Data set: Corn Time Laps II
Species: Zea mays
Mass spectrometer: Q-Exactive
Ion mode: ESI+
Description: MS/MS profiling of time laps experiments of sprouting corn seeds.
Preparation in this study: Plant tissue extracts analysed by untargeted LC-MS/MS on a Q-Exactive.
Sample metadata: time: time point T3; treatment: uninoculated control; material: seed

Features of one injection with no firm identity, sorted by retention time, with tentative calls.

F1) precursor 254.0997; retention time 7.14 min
1. {86.060, 3}
2. {87.044, 58} "C4H7O2+"
3. {172.097, 100} "C8H14NO3+"
4. {194.079, 6} "C8H13NNaO3+"
5. {254.100, 13} "precursor"
Annotation: Tentatively 2-[acetyl(2-acetyloxyethyl)amino]ethyl acetate, CC(=O)OCCN(CCOC(C)=O)C(C)=O (C10H17NO5, [M+Na]+). (p = 0.65).
Ranked candidates for C10H17NO5 [M+Na]+: 2-[acetyl(2-acetyloxyethyl)amino]ethyl acetate, CC(=O)OCCN(CCOC(C)=O)C(C)=O: 0.65; none of these: 0.35

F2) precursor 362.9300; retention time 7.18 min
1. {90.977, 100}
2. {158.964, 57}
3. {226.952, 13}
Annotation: Reads as salt cluster ion (C2H9O10SNa6+). (p = 0.97)

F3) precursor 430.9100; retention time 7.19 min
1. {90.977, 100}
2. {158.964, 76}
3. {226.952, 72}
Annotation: Reads as inorganic or metal-containing ion. (p = 0.80)

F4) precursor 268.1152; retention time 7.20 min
1. {87.044, 41} "C4H7O2+"
2. {90.977, 49}
3. {101.060, 50} "C5H9O2+"
4. {158.964, 13}
5. {172.097, 72} "C8H14NO3+"
6. {186.113, 100} "C9H16NO3+"
7. {194.080, 4}
8. {208.095, 6} "C9H15NNaO3+"
9. {268.115, 25} "precursor"
Annotation: Likely formula C11H19NO5 ([M+Na]+, ion C11H19NNaO5+). This ion alone may not settle the call. (p = 0.81)

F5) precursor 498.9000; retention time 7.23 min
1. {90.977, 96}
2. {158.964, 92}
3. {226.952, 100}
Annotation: Reads as salt cluster ion (C7H3O10F6Na6+). (p = 0.96)

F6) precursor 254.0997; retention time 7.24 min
1. {87.044, 57} "C4H7O2+"
2. {172.097, 100} "C8H14NO3+"
3. {194.079, 5} "C8H13NNaO3+"
4. {254.099, 13} "precursor"
Annotation: Tentatively 2-[acetyl(2-acetyloxyethyl)amino]ethyl acetate, CC(=O)OCCN(CCOC(C)=O)C(C)=O (C10H17NO5, [M+Na]+). (p = 0.65).
Ranked candidates for C10H17NO5 [M+Na]+: 2-[acetyl(2-acetyloxyethyl)amino]ethyl acetate, CC(=O)OCCN(CCOC(C)=O)C(C)=O: 0.65; none of these: 0.35

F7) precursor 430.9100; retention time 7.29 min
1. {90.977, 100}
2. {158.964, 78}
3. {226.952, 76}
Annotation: Reads as inorganic or metal-containing ion. (p = 0.80)

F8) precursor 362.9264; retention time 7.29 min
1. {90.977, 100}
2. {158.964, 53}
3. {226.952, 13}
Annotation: Reads as salt cluster ion (C5H5O10Na6+). (p = 0.94)

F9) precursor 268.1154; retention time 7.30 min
1. {87.044, 51} "C4H7O2+"
2. {90.977, 53}
3. {101.060, 65} "C5H9O2+"
4. {158.964, 16}
5. {172.097, 63} "C8H14NO3+"
6. {186.112, 100} "C9H16NO3+"
7. {194.079, 3}
8. {208.095, 6} "C9H15NNaO3+"
9. {268.114, 22} "precursor"
Annotation: Likely formula C11H19NO5 ([M+Na]+, ion C11H19NNaO5+). This ion alone may not settle the call. (p = 0.81)

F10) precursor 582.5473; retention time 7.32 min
1. {81.070, 8} "C6H9+"
2. {95.085, 8} "C7H11+"
3. {121.101, 5} "C9H13+"
4. {252.267, 5}
5. {264.268, 51} "C18H34N+"
6. {265.252, 8} "C18H33O+"
7. {277.216, 6} "C18H29O2+"
8. {281.296, 8}
9. {282.278, 74} "C18H36NO+"
10. {299.304, 5}
11. {300.288, 43} "C18H38NO2+"
12. {318.299, 9} "C18H40NO3+"
13. {546.522, 20} "C36H68NO2+"
14. {564.535, 100} "C36H70NO3+"
Annotation: A weak lead: Cer 36:1;O3, C36H71NO4, [M+H]+. (p = 0.54)

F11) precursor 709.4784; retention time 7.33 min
1. {81.070, 11} "C6H9+"
2. {83.086, 3}
3. {95.085, 12} "C7H11+"
4. {97.101, 3}
5. {109.101, 6} "C8H13+"
6. {134.982, 92} "CH5NaO4P+"
7. {453.236, 6} "C22H39NaO6P+"
8. {575.508, 27} "C37H67O4+"
9. {597.486, 100}
10. {709.477, 33} "precursor"
Annotation: Likely formula C38H71O8P ([M+Na]+, ion C38H71NaO8P+). (p = 0.99).
Ranked candidates for C38H71O8P [M+Na]+: CCCCCC=CCC=CCCCCCCCC(=O)OC(COC(=O)CCCCCCCCCCCCCCC)COP(=O)(O)OC: 0.30; CCCCCC=CCC=CCCCCCCCC(=O)OCC(COP(=O)(O)OC)OC(=O)CCCCCCCCCCCCCCC (in silico): 0.05; CCCCCCC=CCC=CCCCCCCCC(=O)OC(COC(=O)CCCCCCCCCCCCCC)COP(=O)(O)OC: 0.04; CCCCCC=CCC=CCCCCCCCCCC(=O)OC(COC(=O)CCCCCCCCCCCCC)COP(=O)(O)OC: 0.03; none of these: 0.58

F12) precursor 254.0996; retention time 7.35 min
1. {86.060, 4}
2. {87.044, 58} "C4H7O2+"
3. {172.097, 100} "C8H14NO3+"
4. {194.079, 6} "C8H13NNaO3+"
5. {254.099, 12} "precursor"
Annotation: Tentatively 2-[acetyl(2-acetyloxyethyl)amino]ethyl acetate, CC(=O)OCCN(CCOC(C)=O)C(C)=O (C10H17NO5, [M+Na]+). (p = 0.65).
Ranked candidates for C10H17NO5 [M+Na]+: 2-[acetyl(2-acetyloxyethyl)amino]ethyl acetate, CC(=O)OCCN(CCOC(C)=O)C(C)=O: 0.65; none of these: 0.35

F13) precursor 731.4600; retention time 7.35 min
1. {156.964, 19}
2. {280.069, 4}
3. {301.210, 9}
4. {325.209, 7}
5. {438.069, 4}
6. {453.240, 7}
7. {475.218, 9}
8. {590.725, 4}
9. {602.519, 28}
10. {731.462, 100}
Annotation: Best ion formula, uncertain: C40H69NaO8P+. A better scan would help confirm this.

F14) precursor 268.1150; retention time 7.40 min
1. {87.044, 33} "C4H7O2+"
2. {90.977, 41}
3. {101.060, 42} "C5H9O2+"
4. {158.964, 10}
5. {172.097, 59} "C8H14NO3+"
6. {186.113, 100} "C9H16NO3+"
7. {194.079, 4} "C8H13NNaO3+"
8. {268.115, 26} "precursor"
Annotation: Likely formula C11H19NO5 ([M+Na]+, ion C11H19NNaO5+). This ion alone may not settle the call. (p = 0.85)

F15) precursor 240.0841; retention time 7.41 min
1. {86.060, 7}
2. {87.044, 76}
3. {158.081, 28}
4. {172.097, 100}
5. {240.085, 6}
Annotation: Candidate ion formulas, none certain: C9H15NNaO5+, score 0.13. Low-mass fragments fit 87.044 C4H7O2+, 86.060 C4H8NO+.

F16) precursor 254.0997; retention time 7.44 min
1. {87.044, 54} "C4H7O2+"
2. {172.097, 100} "C8H14NO3+"
3. {186.113, 3}
4. {194.079, 6} "C8H13NNaO3+"
5. {254.099, 13} "precursor"
Annotation: Tentatively 2-[acetyl(2-acetyloxyethyl)amino]ethyl acetate, CC(=O)OCCN(CCOC(C)=O)C(C)=O (C10H17NO5, [M+Na]+). (p = 0.65).
Ranked candidates for C10H17NO5 [M+Na]+: 2-[acetyl(2-acetyloxyethyl)amino]ethyl acetate, CC(=O)OCCN(CCOC(C)=O)C(C)=O: 0.65; none of these: 0.35

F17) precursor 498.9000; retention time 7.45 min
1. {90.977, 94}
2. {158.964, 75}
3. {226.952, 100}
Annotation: Reads as salt cluster ion (C7H3O10F6Na6+). (p = 0.96)

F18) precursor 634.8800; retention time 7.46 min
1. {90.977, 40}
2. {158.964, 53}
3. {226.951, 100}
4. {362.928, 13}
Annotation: Reads as inorganic or metal-containing ion. (p = 0.80)

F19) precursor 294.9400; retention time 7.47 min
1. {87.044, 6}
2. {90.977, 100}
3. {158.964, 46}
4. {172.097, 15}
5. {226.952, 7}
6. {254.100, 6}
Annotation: Reads as inorganic or metal-containing ion. (p = 0.80)

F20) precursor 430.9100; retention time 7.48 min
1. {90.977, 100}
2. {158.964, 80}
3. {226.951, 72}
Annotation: Reads as inorganic or metal-containing ion. (p = 0.80)

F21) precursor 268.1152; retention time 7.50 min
1. {87.044, 46} "C4H7O2+"
2. {90.977, 35}
3. {101.060, 54} "C5H9O2+"
4. {158.964, 12}
5. {172.097, 65} "C8H14NO3+"
6. {186.112, 100} "C9H16NO3+"
7. {194.079, 5} "C8H13NNaO3+"
8. {268.115, 22} "precursor"
Annotation: Likely formula C11H19NO5 ([M+Na]+, ion C11H19NNaO5+). This ion alone may not settle the call. (p = 0.84)

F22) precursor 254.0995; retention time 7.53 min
1. {87.044, 55} "C4H7O2+"
2. {172.097, 100} "C8H14NO3+"
3. {186.113, 4} "C9H16NO3+"
4. {194.079, 7} "C8H13NNaO3+"
5. {254.099, 13} "precursor"
Annotation: Tentatively 2-[acetyl(2-acetyloxyethyl)amino]ethyl acetate, CC(=O)OCCN(CCOC(C)=O)C(C)=O (C10H17NO5, [M+Na]+). (p = 0.65).
Ranked candidates for C10H17NO5 [M+Na]+: 2-[acetyl(2-acetyloxyethyl)amino]ethyl acetate, CC(=O)OCCN(CCOC(C)=O)C(C)=O: 0.65; none of these: 0.35

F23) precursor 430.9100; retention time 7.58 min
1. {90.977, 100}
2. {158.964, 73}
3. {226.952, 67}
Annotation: Reads as inorganic or metal-containing ion. (p = 0.80)

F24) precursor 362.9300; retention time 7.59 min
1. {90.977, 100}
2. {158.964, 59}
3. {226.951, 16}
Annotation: Reads as salt cluster ion (C2H9O10SNa6+). (p = 0.97)

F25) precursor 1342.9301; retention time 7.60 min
1. {327.075, 6} "C11H21O7P2+"
2. {383.141, 23}
3. {439.203, 53}
4. {495.266, 100}
5. {551.328, 48}
6. {607.391, 53}
7. {663.454, 62}
Annotation: Tentatively Tris(2,4-di-tert-butylphenyl)phosphate, CC(C)(C)c1ccc(OP(=O)(Oc2ccc(C(C)(C)C)cc2C(C)(C)C)Oc2ccc(C(C)(C)C)cc2C(C)(C)C)c(C(C)(C)C)c1 (C42H63O4P, [2M+NH4]+). This ion alone may not settle the call. (p = 0.63)

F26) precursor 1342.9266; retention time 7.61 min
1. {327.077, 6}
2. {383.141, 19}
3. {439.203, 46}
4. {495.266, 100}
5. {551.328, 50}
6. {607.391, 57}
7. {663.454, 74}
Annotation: Best ion formula, uncertain: C84H130NO8P2+. This ion alone may not settle the call. Some main peaks are unassigned, so the spectrum may be mixed.

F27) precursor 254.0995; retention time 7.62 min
1. {87.044, 52} "C4H7O2+"
2. {172.097, 100} "C8H14NO3+"
3. {186.112, 4}
4. {194.079, 7} "C8H13NNaO3+"
5. {254.099, 13} "precursor"
Annotation: Tentatively 2-[acetyl(2-acetyloxyethyl)amino]ethyl acetate, CC(=O)OCCN(CCOC(C)=O)C(C)=O (C10H17NO5, [M+Na]+). (p = 0.65).
Ranked candidates for C10H17NO5 [M+Na]+: 2-[acetyl(2-acetyloxyethyl)amino]ethyl acetate, CC(=O)OCCN(CCOC(C)=O)C(C)=O: 0.65; none of these: 0.35

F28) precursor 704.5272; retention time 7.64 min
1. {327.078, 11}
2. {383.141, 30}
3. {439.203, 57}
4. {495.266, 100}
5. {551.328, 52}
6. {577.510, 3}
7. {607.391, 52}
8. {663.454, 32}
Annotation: Best ion formula, uncertain: C38H75NO8P+. A better scan would help confirm this. Some main peaks are unassigned, so the spectrum may be mixed.

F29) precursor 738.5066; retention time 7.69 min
1. {79.054, 10} "C6H7+"
2. {81.070, 23} "C6H9+"
3. {93.070, 13} "C7H9+"
4. {95.086, 20} "C7H11+"
5. {107.086, 8} "C8H11+"
6. {109.101, 10} "C8H13+"
7. {120.966, 45}
8. {121.101, 9} "C9H13+"
9. {135.117, 5} "C10H15+"
10. {164.008, 49} "C2H8NNaO4P+"
11. {575.503, 13}
12. {597.487, 100}
13. {695.462, 13} "C37H69NaO8P+"
14. {738.506, 15} "precursor"
Annotation: Probably PE 34:2, C39H74NO8P, as [M+Na]+. This ion alone may not settle the call. (p = 0.88)
